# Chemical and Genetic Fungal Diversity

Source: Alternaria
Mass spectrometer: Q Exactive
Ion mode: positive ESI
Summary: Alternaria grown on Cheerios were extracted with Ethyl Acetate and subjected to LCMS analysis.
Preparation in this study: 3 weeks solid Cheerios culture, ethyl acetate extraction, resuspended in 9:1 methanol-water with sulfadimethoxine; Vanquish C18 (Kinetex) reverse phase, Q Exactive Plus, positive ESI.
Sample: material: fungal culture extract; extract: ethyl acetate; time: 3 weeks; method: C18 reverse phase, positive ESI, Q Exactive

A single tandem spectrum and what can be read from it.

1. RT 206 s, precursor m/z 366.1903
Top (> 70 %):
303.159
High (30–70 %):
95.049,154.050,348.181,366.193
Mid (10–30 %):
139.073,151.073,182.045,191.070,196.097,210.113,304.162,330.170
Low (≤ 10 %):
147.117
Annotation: Probably not a sample metabolite as such: calcium adduct ion, CaC13H32N3O6+. Confidence 0.53.
